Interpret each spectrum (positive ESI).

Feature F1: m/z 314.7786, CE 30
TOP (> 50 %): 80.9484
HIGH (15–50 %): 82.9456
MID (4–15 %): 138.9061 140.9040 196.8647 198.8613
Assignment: Reads as inorganic or metal-containing ion. Confidence 0.80. tR 1.2 min.

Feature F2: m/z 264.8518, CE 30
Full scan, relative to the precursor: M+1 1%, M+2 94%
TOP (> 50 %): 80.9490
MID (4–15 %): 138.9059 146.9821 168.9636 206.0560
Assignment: Reads as inorganic or metal-containing ion. Confidence 0.80. tR 1.2 min.

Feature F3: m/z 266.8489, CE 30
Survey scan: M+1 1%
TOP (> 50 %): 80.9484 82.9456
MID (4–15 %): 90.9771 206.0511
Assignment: Reads as inorganic or metal-containing ion. Confidence 0.80. tR 1.2 min.

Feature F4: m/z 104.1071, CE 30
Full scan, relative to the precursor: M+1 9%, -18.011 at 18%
TOP (> 50 %): 104.1078 [C5H14NO+ (precursor)]
HIGH (15–50 %): 60.0819 [C3H10N+ protonated trimethylamine]
LOW (≤ 4 %): 58.0659 [C3H8N+ dimethyliminium]
Assignment: [M]+ of C5H14NO, probably Choline, C[N+](C)(C)CCO. A better scan would help confirm this. Confidence 0.87. tR 1.2 min.
Ranked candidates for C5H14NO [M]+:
Choline, C[N+](C)(C)CCO, p=0.87
not listed, p=0.13

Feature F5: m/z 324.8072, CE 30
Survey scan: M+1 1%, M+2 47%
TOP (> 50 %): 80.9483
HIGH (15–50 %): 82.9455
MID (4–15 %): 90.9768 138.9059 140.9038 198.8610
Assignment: Reads as inorganic or metal-containing ion. Confidence 0.80. tR 1.2 min.

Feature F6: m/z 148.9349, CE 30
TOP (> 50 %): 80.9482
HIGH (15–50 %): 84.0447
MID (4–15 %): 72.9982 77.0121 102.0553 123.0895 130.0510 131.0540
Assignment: Unknown. tR 1.2 min.

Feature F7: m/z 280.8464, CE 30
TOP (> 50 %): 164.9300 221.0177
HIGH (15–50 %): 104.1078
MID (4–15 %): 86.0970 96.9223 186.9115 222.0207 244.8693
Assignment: Reads as inorganic or metal-containing ion. A better scan would help confirm this. Confidence 0.78. The spectrum may be mixed. tR 1.2 min.

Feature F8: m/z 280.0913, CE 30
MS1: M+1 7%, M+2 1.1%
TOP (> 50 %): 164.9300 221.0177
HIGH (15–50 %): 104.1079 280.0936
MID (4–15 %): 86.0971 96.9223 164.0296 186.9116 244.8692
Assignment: Composition C8H20NNaO6P+; not identified further. tR 1.2 min.

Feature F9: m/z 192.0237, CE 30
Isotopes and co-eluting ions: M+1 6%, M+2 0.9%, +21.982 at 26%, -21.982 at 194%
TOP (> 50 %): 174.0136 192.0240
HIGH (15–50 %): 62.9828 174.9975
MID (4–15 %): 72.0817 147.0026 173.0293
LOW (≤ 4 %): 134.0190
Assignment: Neutral losses: NH3 to 174.9975, H2O to 174.0136, CH3NO to 147.0026, C5H7NO3 to 62.9828. tR 1.2 min.

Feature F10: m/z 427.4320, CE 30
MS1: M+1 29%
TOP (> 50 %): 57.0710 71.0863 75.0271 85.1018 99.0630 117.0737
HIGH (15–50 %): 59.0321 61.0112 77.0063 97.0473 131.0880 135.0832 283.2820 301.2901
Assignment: Low-mass fragments fit 85.1018 C6H13+, 71.0863 C5H11+. tR 1.2 min.

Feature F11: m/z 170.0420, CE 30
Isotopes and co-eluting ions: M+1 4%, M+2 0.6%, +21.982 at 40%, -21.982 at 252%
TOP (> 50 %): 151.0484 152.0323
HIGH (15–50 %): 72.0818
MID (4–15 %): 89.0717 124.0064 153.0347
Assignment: [M+Na]+ of C5H9NO4, probably glutamic acid, NC(CCC(=O)O)C(=O)O. tR 1.2 min.

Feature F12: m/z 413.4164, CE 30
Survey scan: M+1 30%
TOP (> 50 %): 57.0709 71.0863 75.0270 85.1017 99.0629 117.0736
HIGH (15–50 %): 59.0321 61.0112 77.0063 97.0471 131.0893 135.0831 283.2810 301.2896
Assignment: Low-mass fragments fit 85.1017 C6H13+, 71.0863 C5H11+. tR 1.3 min.

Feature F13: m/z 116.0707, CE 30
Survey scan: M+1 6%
TOP (> 50 %): 70.0657 [C4H8N+ loss of CH2O2]
HIGH (15–50 %): 116.0711 [C5H10NO2+ (precursor)]
Assignment: Composition C5H10NO2+; not identified further. Possibly formed in the source. Confidence 1.00. tR 1.3 min.

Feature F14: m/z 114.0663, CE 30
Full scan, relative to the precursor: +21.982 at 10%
TOP (> 50 %): 114.0669 [C4H8N3O+ (precursor)]
MID (4–15 %): 86.0720 [C3H8N3+ loss of CO]
LOW (≤ 4 %): 68.0504 72.0446 [C3H6NO+ loss of CH2N2] 108.1416
Assignment: Tentative composition C4H8N3O+. Possibly formed in the source. Confidence 0.71. tR 1.3 min.

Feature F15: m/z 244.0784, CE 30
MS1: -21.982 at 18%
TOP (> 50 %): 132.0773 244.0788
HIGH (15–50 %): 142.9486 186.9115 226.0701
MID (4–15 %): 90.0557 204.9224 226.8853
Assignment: C8H15NNaO6+; most likely C8H15NO6 as [M+Na]+. No structure assigned. tR 1.3 min.

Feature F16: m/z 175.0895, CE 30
TOP (> 50 %): 88.0222 [C3H6NS+ loss of C4H9NO] 130.0326 [C5H8NOS+ loss of C2H7N]
HIGH (15–50 %): 60.0567 70.0657 [C4H8N+] 116.0709 134.0190
MID (4–15 %): 86.9934 158.0926 159.0757
Assignment: Tentative composition C7H15N2OS+. Confidence 0.51. tR 1.3 min.

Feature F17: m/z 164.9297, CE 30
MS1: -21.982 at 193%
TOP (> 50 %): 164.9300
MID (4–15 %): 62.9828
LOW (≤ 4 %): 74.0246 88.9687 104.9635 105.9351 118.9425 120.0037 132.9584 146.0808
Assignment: Reads as inorganic or metal-containing ion. Confidence 0.80. tR 1.3 min.

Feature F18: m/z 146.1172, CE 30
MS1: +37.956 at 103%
TOP (> 50 %): 87.0444 [C4H7O2+ loss of C3H9N] 146.1176 [C7H16NO2+ (precursor)]
HIGH (15–50 %): 60.0819 [C3H10N+ loss of C4H6O2] 130.0497
MID (4–15 %): 84.0448 [C4H6NO+ loss of C3H10O]
LOW (≤ 4 %): 72.0818 [C4H10N+ loss of C3H6O2] 99.0443 101.0719 128.0708
Assignment: Tentative composition C7H16NO2+. This spectrum alone may not be enough to confirm it. Confidence 0.79. tR 1.3 min.

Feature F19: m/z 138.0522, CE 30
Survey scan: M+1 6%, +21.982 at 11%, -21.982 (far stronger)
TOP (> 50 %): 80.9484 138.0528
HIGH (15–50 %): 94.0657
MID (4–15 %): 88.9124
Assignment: Composition C5H9NNaO2+; not identified further. Another ion of the same compound would help confirm this. tR 1.3 min.

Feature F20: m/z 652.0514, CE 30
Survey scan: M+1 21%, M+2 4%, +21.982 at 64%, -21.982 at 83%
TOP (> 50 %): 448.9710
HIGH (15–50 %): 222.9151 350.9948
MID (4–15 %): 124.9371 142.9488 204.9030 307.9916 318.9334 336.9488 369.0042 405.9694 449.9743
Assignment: Reads as inorganic or metal-containing ion. Confidence 0.80. tR 1.3 min.

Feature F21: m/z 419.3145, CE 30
TOP (> 50 %): 71.0864 [C5H11+] 149.0233 [C8H5O3+]
HIGH (15–50 %): 57.0710 [C4H9+] 85.1018 [C6H13+] 122.0713 244.8694
MID (4–15 %): 80.9484 82.9456 164.9299 180.9046 244.0789 246.8694 304.8333 322.8428
Assignment: C26H43O4+; most likely C26H42O4 as [M+H]+. No structure assigned. A better scan would help confirm this. Confidence 0.84. tR 1.3 min.
Ranked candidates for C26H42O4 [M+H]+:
Maxacalcitol, C=C1C(=CC=C2CCCC3(C)C2CCC3C(C)OCCC(C)(C)O)CC(O)CC1O, p=0.21
Diisononyl phthalate, CC(C)CCCCCCOC(=O)c1ccccc1C(=O)OCCCCCCC(C)C, p=0.08
bis(4,5-dimethylheptyl) benzene-1,2-dicarboxylate, CCC(C)C(C)CCCOC(=O)c1ccccc1C(=O)OCCCC(C)C(C)CC, p=0.05
Octyl decyl phthalate, CCCCCCCCCCOC(=O)c1ccccc1C(=O)OCCCCCCCC, p=0.04
Bis(3,5,5-trimethylhexyl) phthalate, CC(CCOC(=O)c1ccccc1C(=O)OCCC(C)CC(C)(C)C)CC(C)(C)C, p=0.03
not listed, p=0.59

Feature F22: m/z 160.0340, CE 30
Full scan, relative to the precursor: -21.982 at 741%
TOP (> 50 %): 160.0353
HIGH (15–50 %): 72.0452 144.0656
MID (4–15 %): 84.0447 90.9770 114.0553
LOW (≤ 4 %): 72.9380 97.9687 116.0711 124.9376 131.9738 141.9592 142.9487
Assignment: Unknown. tR 1.3 min.

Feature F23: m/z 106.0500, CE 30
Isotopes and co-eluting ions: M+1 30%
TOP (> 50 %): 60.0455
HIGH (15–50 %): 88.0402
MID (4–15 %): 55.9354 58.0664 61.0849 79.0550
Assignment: Neutral losses: H2O to 88.0402, CH2O2 to 60.0455. tR 1.3 min.

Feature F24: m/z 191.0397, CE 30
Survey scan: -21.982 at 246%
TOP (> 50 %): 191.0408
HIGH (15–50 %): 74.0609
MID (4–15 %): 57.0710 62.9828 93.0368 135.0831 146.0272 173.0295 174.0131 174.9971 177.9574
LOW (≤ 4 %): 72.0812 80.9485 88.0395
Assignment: Neutral losses: NH3 to 174.0131, H2O to 173.0295. tR 1.3 min.

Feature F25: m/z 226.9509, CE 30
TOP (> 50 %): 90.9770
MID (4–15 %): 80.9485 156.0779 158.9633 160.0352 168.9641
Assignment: Reads as inorganic or metal-containing ion. Confidence 0.80. tR 1.4 min.

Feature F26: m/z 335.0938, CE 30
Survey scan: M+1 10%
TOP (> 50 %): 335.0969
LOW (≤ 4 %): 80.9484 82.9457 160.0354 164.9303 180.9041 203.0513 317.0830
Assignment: C11H20NaO10+; most likely C11H20O10 as [M+Na]+. No structure assigned. tR 1.4 min.

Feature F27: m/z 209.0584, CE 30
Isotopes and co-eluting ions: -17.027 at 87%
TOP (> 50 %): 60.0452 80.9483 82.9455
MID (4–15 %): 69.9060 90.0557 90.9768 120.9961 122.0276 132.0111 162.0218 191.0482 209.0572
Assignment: [M+H]+ of C6H12N2O4S; a weak lead is Ser-Cys, NC(CO)C(=O)NC(CS)C(=O)O or something close to it. Much of the strong signal is not assigned to this ion. tR 1.4 min.

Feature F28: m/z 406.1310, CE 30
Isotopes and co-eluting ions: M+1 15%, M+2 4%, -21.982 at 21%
TOP (> 50 %): 406.1328 [C14H25NNaO11+ (precursor)]
MID (4–15 %): 244.0785 388.1237 [C14H23NNaO10+ loss of H2O]
LOW (≤ 4 %): 97.0289 [C5H5O2+] 98.0322 164.9300 203.0509 226.0695 [C8H13NNaO5+] 244.8692 286.9892 305.0854 [C10H18NaO9+] 389.1267
Assignment: [M+Na]+ of C14H25NO11; probably Gal.beta.1-4GlcNAc, CC(=O)NC1C(O)OC(CO)C(OC2OC(CO)C(O)C(O)C2O)C1O or a near isomer. Confidence 0.76. tR 1.4 min.
Ranked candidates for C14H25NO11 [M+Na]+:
beta-Galp-(1->6)-GlcNAcp, CC(=O)NC1C(O)OC(COC2OC(CO)C(O)C(O)C2O)C(O)C1O, p=0.08
Gal.beta.1-4GlcNAc, CC(=O)NC1C(O)OC(CO)C(OC2OC(CO)C(O)C(O)C2O)C1O, p=0.07
CC(=O)NC1C(O)OC(COC2OC(C(O)CO)C(O)C2O)C(O)C1O, p=0.03
not listed, p=0.82

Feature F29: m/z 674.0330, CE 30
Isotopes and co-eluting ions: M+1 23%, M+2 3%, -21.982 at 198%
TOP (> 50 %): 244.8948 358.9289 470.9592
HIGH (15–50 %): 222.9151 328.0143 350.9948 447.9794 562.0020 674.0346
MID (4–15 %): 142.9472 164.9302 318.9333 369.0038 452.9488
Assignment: Reads as inorganic or metal-containing ion. Confidence 0.80. tR 1.4 min.

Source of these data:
Sample origin: Homo sapiens
Acquired on: Agilent 6545 QTOF
Material: breast cancer cells
Genotype: KDM2B knockdown (shKDM2B)
Strain: MDA-MB-231
Extract: 80% methanol
This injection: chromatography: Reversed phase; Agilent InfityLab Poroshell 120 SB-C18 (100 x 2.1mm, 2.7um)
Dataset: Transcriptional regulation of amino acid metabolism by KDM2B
